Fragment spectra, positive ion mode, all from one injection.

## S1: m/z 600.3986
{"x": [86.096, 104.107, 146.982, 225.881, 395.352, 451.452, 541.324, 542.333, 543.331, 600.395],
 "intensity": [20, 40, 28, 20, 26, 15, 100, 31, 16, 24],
 "ann": ["C5H12N+", "C5H14NO+", "C2H5NaO4P+", "", "", "", "C27H51NaO7P+ (loss of C3H9N)", "", "", "C30H60NNaO7P+ (precursor)"]}
Result: Likely the lipid LPC 22:1 (C30H60NO7P, [M+Na]+). Retention 8.3 min.

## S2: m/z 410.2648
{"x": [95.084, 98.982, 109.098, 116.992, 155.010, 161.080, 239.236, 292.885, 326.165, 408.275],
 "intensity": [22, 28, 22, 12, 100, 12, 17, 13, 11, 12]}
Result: Likely CPA(16:0/0:0), CCCCCCCCCCCCCCCC(=O)OCC1COP(=O)(O)O1 or a close isomer (C19H37O6P, [M+NH4]+). Retention 7.9 min.

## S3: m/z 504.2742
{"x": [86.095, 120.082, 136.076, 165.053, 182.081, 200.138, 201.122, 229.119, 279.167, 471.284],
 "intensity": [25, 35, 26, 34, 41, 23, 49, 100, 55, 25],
 "ann": ["", "", "C8H10NO+", "", "C9H12NO3+", "", "C9H17N2O3+", "", "", ""]}
Result: Ion formula probably C20H38N7O8+. This spectrum alone may not be enough to confirm it. Retention 4.2 min.

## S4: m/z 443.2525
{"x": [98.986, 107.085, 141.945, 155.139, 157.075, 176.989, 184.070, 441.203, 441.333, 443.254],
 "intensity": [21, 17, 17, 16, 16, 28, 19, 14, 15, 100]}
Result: Small ions: 157.075 C10H9N2+, 107.085 C8H11+. Retention 9.0 min.

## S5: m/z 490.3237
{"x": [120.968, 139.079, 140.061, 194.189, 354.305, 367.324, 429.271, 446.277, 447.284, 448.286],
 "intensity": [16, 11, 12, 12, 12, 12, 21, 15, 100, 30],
 "ann": ["C2H2O4P+", "", "C11H8+•", "C13H24N+", "", "", "", "", "C21H45NaO6P+ (loss of C2H5N)", ""]}
Result: Ion formula probably C23H50NNaO6P+. Another ion of the same compound would help confirm this. Retention 7.5 min.

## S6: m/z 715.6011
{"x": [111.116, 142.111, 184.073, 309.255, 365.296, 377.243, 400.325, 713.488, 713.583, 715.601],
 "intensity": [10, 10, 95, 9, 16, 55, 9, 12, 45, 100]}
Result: Small ions: 111.116 C8H15+. Retention 8.9 min.

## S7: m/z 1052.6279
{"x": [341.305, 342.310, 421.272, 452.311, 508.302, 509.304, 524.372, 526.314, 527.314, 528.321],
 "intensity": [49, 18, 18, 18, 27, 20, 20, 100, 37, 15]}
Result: Ion formula probably C48H97N2O18P2+. The selected precursor is its M+1 isotope peak. Retention 7.2 min.

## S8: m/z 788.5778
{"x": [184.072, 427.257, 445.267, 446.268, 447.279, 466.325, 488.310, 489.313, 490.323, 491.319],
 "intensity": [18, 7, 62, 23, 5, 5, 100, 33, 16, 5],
 "ann": ["C9H12O4+•", "", "", "", "", "", "", "", "", ""]}
Result: Ion formula probably C43H83NO9P+. Retention 7.5 min.

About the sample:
Sample origin: Homo sapiens
Acquired on: maXis
Method: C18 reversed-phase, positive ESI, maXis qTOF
Material: sputum
Project: Cross Sectional CF Sputum Samples
Keywords: cystic fibrosis, sputum
